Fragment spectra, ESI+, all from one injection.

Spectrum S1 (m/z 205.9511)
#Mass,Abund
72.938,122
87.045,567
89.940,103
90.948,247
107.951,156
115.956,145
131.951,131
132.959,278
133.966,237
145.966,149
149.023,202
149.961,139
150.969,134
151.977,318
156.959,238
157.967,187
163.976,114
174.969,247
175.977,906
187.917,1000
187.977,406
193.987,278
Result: Reads as inorganic or metal-containing ion. RT 217 s.

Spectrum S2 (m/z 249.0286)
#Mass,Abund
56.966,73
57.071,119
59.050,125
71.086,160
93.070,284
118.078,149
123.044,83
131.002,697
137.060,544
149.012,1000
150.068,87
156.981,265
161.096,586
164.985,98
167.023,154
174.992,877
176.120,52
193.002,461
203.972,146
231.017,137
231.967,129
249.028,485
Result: Losses from the precursor: C2H7N to 203.972. Low-mass fragments fit 59.050 C3H7O+, 57.071 C4H9+. RT 222 s.

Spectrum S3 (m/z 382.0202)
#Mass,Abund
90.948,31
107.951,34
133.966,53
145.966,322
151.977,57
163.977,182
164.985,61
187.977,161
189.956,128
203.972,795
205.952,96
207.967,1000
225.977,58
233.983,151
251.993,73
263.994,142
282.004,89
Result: Reads as inorganic or metal-containing ion. RT 222 s.

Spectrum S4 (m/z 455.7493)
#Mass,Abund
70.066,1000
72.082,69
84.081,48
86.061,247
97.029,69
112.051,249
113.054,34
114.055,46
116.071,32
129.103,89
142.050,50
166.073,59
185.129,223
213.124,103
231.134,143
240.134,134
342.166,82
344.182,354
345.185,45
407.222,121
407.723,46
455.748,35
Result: Low-mass fragments fit 142.050 C6H8NO3+, 112.051 C4H6N3O+, 97.029 C5H5O2+, 86.061 C4H8NO+, 72.082 C4H10N+, 70.066 C4H8N+. Commonly read as 70.066 (proline immonium), though other structures fit. RT 399 s.

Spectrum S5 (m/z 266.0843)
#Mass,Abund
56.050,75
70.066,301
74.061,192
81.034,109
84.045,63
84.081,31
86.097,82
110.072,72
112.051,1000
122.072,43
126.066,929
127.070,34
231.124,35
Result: Low-mass fragments fit 126.066 C5H8N3O+, 86.097 C5H12N+, 84.045 C4H6NO+, 81.034 C5H5O+, 74.061 C3H8NO+, 70.066 C4H8N+, 56.050 C3H6N+. Commonly read as 70.066 (proline immonium), though other structures fit. RT 401 s.

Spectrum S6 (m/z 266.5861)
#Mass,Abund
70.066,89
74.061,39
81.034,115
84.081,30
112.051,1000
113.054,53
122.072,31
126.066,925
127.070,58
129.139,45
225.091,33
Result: Unknown. RT 402 s.

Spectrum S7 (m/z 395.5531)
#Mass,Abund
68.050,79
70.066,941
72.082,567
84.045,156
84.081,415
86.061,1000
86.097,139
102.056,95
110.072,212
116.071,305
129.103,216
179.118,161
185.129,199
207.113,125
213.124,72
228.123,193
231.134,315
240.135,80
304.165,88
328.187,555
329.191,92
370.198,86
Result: Low-mass fragments fit 116.071 C5H10NO2+, 102.056 C4H8NO2+, 86.097 C5H12N+, 86.061 C4H8NO+, 84.081 C5H10N+, 84.045 C4H6NO+, 72.082 C4H10N+, 70.066 C4H8N+. Commonly read as 84.081 (lysine or pipecolate immonium), 84.045 (glutamate or glutamine fragment), 70.066 (proline immonium), though other structures fit. RT 404 s.

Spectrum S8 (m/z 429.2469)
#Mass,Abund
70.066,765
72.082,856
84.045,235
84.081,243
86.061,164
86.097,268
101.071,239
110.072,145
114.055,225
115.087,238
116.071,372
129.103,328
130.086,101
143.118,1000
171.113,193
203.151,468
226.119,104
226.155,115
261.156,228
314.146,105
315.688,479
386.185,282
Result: Low-mass fragments fit 116.071 C5H10NO2+, 115.087 C5H11N2O+, 101.071 C4H9N2O+, 86.097 C5H12N+, 84.081 C5H10N+, 84.045 C4H6NO+, 72.082 C4H10N+, 70.066 C4H8N+. Commonly read as 86.097 (leucine or isoleucine immonium), 84.081 (lysine or pipecolate immonium), 84.045 (glutamate or glutamine fragment), though other structures fit. RT 409 s.

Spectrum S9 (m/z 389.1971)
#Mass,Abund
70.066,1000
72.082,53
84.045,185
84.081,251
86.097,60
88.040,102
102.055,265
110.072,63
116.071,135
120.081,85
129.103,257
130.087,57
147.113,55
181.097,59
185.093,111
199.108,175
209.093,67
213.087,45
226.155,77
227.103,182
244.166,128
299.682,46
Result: Low-mass fragments fit 120.081 C8H10N+, 116.071 C5H10NO2+, 102.055 C4H8NO2+, 88.040 C3H6NO2+, 86.097 C5H12N+, 84.081 C5H10N+, 84.045 C4H6NO+, 70.066 C4H8N+. Commonly read as 84.081 (lysine or pipecolate immonium), 84.045 (glutamate or glutamine fragment), 70.066 (proline immonium), though other structures fit. Candidate ion formulas, none certain: C15H29N6O4S+ (score 0.08, explains 100%). RT 411 s.

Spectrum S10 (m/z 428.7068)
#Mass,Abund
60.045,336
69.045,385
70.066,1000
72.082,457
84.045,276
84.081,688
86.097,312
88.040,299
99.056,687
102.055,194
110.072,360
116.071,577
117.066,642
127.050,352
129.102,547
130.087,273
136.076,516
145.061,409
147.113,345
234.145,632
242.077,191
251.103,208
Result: Low-mass fragments fit 145.061 C5H9N2O3+, 117.066 C4H9N2O2+, 116.071 C5H10NO2+, 99.056 C4H7N2O+, 84.081 C5H10N+, 72.082 C4H10N+, 70.066 C4H8N+, 69.045 C3H5N2+. Commonly read as 84.081 (lysine or pipecolate immonium), 70.066 (proline immonium), though other structures fit. RT 421 s.

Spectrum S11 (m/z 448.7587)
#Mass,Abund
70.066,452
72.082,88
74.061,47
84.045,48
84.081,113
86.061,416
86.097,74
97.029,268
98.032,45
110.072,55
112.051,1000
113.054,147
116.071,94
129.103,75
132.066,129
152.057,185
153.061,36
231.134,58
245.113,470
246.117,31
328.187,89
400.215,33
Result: Low-mass fragments fit 132.066 C5H10NO3+, 116.071 C5H10NO2+, 112.051 C4H6N3O+, 97.029 C5H5O2+, 86.061 C4H8NO+, 84.081 C5H10N+, 72.082 C4H10N+, 70.066 C4H8N+. Commonly read as 70.066 (proline immonium), though other structures fit. RT 421 s.

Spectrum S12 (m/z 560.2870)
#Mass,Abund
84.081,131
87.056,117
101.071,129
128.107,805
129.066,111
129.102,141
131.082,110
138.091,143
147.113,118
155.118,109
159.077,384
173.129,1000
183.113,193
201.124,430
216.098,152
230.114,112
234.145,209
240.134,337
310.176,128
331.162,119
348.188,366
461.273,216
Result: Low-mass fragments fit 159.077 C6H11N2O3+, 147.113 C6H15N2O2+, 131.082 C5H11N2O2+, 129.066 C5H9N2O2+, 101.071 C4H9N2O+, 87.056 C3H7N2O+, 84.081 C5H10N+. RT 423 s.

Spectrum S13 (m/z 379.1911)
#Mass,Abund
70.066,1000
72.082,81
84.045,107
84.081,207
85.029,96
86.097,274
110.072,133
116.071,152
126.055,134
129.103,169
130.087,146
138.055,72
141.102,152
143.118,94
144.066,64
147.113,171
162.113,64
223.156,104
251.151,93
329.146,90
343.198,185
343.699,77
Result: Low-mass fragments fit 147.113 C6H15N2O2+, 116.071 C5H10NO2+, 86.097 C5H12N+, 85.029 C4H5O2+, 84.081 C5H10N+, 84.045 C4H6NO+, 72.082 C4H10N+, 70.066 C4H8N+. Commonly read as 86.097 (leucine or isoleucine immonium), 84.081 (lysine or pipecolate immonium), 70.066 (proline immonium), though other structures fit. RT 426 s.

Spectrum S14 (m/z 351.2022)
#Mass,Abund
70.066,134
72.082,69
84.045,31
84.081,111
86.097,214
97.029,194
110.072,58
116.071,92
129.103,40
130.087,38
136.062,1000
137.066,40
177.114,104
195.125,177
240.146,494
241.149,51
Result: Low-mass fragments fit 116.071 C5H10NO2+, 97.029 C5H5O2+, 86.097 C5H12N+, 84.081 C5H10N+, 72.082 C4H10N+, 70.066 C4H8N+. Commonly read as 86.097 (leucine or isoleucine immonium), though other structures fit. RT 429 s.

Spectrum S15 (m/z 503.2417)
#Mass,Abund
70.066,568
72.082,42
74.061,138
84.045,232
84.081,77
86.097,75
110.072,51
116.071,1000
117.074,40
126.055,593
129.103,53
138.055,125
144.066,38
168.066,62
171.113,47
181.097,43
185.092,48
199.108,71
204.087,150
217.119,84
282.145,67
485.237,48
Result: Low-mass fragments fit 116.071 C5H10NO2+, 86.097 C5H12N+, 84.081 C5H10N+, 84.045 C4H6NO+, 74.061 C3H8NO+, 70.066 C4H8N+. Commonly read as 84.045 (glutamate or glutamine fragment), 70.066 (proline immonium), though other structures fit. RT 436 s.

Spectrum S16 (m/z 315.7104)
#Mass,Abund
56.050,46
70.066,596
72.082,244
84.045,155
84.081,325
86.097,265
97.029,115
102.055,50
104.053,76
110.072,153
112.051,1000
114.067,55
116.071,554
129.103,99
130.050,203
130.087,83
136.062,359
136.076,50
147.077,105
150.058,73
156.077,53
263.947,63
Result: Low-mass fragments fit 114.067 C4H8N3O+, 112.051 C4H6N3O+, 97.029 C5H5O2+, 86.097 C5H12N+, 84.081 C5H10N+, 84.045 C4H6NO+, 72.082 C4H10N+, 70.066 C4H8N+. Commonly read as 86.097 (leucine or isoleucine immonium), 84.081 (lysine or pipecolate immonium), 84.045 (glutamate or glutamine fragment), though other structures fit. RT 436 s.

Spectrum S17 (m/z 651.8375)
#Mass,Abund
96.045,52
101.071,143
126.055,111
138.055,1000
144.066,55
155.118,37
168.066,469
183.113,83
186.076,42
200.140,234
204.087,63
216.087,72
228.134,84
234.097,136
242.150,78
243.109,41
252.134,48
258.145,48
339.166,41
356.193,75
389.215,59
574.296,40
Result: Low-mass fragments fit 144.066 C6H10NO3+, 101.071 C4H9N2O+, 96.045 C5H6NO+. RT 442 s.

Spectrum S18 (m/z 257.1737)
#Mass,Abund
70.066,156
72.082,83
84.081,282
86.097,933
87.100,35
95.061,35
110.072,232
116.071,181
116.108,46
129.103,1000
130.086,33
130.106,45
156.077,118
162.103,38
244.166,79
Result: Low-mass fragments fit 156.077 C6H10N3O2+, 86.097 C5H12N+, 84.081 C5H10N+, 72.082 C4H10N+, 70.066 C4H8N+. Commonly read as 86.097 (leucine or isoleucine immonium), 84.081 (lysine or pipecolate immonium), 70.066 (proline immonium), though other structures fit. RT 442 s.

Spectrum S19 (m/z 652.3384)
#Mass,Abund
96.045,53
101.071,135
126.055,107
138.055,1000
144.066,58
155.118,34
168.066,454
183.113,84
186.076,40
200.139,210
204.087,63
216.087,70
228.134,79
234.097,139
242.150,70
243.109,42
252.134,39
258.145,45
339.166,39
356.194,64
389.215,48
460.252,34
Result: Low-mass fragments fit 144.066 C6H10NO3+, 101.071 C4H9N2O+. RT 442 s.

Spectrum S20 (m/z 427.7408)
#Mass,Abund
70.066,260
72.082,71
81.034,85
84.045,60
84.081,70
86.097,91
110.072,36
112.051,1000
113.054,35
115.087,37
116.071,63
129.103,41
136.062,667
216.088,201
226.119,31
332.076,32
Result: Low-mass fragments fit 116.071 C5H10NO2+, 112.051 C4H6N3O+, 86.097 C5H12N+, 84.081 C5H10N+, 84.045 C4H6NO+, 81.034 C5H5O+, 72.082 C4H10N+, 70.066 C4H8N+. Commonly read as 70.066 (proline immonium), though other structures fit. RT 443 s.

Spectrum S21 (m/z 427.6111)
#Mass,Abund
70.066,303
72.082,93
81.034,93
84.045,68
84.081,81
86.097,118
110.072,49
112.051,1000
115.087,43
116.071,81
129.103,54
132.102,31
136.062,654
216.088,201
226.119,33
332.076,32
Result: Low-mass fragments fit 116.071 C5H10NO2+, 86.097 C5H12N+, 84.081 C5H10N+, 84.045 C4H6NO+, 81.034 C5H5O+, 72.082 C4H10N+, 70.066 C4H8N+. Commonly read as 70.066 (proline immonium), though other structures fit. RT 443 s.

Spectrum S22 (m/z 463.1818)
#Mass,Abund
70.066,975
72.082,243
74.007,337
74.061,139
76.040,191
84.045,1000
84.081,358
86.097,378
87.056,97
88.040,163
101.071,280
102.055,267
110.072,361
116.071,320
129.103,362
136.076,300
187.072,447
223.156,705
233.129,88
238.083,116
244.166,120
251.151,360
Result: Low-mass fragments fit 116.071 C5H10NO2+, 102.055 C4H8NO2+, 101.071 C4H9N2O+, 86.097 C5H12N+, 84.081 C5H10N+, 84.045 C4H6NO+, 72.082 C4H10N+, 70.066 C4H8N+. Commonly read as 86.097 (leucine or isoleucine immonium), 84.081 (lysine or pipecolate immonium), 84.045 (glutamate or glutamine fragment), though other structures fit. Candidate ion formulas, none certain: C21H27N4O8+ (score 0.10, explains 95%). RT 445 s.

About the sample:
Source: Mus musculus
Acquired on: Q-Exactive
Study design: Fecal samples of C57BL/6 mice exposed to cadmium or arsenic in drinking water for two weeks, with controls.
Sample: medium: drinking water; strain: C57BL/6; material: feces; time: 2 weeks exposure; method: nanoLC Q-Exactive positive DDA
Title: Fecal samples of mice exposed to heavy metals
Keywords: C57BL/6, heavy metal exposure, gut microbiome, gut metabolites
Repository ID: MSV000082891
